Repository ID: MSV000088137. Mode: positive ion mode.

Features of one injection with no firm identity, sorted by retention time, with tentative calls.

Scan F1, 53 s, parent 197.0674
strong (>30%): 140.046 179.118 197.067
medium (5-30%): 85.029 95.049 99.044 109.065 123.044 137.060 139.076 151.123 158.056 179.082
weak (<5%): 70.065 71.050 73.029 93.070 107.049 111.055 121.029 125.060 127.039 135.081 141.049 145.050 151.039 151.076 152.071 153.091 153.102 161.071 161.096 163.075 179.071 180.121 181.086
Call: Ion C7H9N4O3+, likely [M+H]+ of C7H8N4O3; structure open.

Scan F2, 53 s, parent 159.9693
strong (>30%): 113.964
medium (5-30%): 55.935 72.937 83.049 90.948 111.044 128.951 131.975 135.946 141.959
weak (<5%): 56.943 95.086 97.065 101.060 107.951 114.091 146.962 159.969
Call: Reads as inorganic or metal-containing ion.

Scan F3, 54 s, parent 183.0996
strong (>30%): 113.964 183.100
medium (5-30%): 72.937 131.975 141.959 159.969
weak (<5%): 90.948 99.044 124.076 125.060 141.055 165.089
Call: Reads as inorganic or metal-containing ion. This scan alone may not settle the call.

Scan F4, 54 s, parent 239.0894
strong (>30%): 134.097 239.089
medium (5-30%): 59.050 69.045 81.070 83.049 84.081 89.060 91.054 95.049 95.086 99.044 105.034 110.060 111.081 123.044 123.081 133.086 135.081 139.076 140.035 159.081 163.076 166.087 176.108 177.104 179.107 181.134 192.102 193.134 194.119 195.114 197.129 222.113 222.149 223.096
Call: Fragments with one fitting formula: 166.087 C9H12NO2+, 139.076 C8H11O2+, 134.097 C9H12N+, 133.086 C6H13O3+, 123.081 C8H11O+, 111.081 C7H11O+, 110.060 C6H8NO+, 99.044 C5H7O2+, 95.086 C7H11+, 95.049 C6H7O+, 89.060 C4H9O2+, 84.081 C5H10N+, 83.049 C5H7O+, 81.070 C6H9+, 69.045 C3H5N2+, 59.050 C3H7O+. No confident formula. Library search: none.

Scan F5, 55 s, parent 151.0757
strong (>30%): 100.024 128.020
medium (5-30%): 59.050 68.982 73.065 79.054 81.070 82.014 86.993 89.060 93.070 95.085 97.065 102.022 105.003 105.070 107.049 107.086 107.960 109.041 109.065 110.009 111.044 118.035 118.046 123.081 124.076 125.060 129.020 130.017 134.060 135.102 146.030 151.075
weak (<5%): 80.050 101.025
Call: Ion C9H11O2+, likely [M+H]+ of C9H10O2; structure open. Much of the strong signal is not assigned to this ion.

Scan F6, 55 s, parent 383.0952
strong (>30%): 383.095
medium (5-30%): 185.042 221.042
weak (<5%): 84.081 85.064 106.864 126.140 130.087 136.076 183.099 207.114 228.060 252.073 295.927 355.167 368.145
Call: Likely COc1cc(C(=O)OC2OC(CO)C(O)C(O)C2O)cc(O)c1OC or a close isomer (C15H20O10, [M+Na]+).
Peak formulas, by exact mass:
- 383.095 = precursor
- 221.042 = C9H10NaO5+
- 185.042 = C6H10NaO5+
- 183.099 = C8H16NaO3+
Ranked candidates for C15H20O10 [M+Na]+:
- 0.11 Benzoic acid + 1O, 2MeO, O-Hex, COc1cc(C(=O)OC2OC(CO)C(O)C(O)C2O)cc(OC)c1O
- 0.10 Glucosyringic acid, COc1cc(C(=O)O)cc(OC)c1OC1OC(CO)C(O)C(O)C1O
- 0.05 COc1cc(C(=O)OC2OC(CO)C(O)C(O)C2O)cc(O)c1OC
- 0.74 other

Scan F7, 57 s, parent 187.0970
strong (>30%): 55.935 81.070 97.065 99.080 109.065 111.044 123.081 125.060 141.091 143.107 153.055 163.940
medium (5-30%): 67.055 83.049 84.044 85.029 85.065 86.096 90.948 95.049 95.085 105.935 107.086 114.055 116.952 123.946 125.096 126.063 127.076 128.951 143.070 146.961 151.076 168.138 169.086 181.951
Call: Precursor loses CO2 to 143.107, CH2O2 to 141.091, C2H4O2 to 127.076, CH2O2 + H2O to 123.081. Fragments with one fitting formula: 143.107 C8H15O2+, 143.070 C7H11O3+, 141.091 C8H13O2+, 127.076 C7H11O2+, 125.096 C8H13O+, 125.060 C7H9O2+, 123.081 C8H11O+, 114.055 C5H8NO2+, 111.044 C6H7O2+, 109.065 C7H9O+, 107.086 C8H11+, 99.080 C6H11O+, 97.065 C6H9O+, 95.085 C7H11+, 95.049 C6H7O+, 85.065 C5H9O+, 85.029 C4H5O2+, 83.049 C5H7O+, 81.070 C6H9+, 67.055 C5H7+. No confident formula. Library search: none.

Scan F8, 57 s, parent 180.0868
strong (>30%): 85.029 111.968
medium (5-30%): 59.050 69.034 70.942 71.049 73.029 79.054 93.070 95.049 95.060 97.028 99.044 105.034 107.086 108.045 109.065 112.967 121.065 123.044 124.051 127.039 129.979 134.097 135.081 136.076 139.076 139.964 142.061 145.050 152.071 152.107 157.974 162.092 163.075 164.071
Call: Ion C6H14NO5+, likely [M+NH4]+ of C6H10O5; structure open. Much of the strong signal is not assigned to this ion.
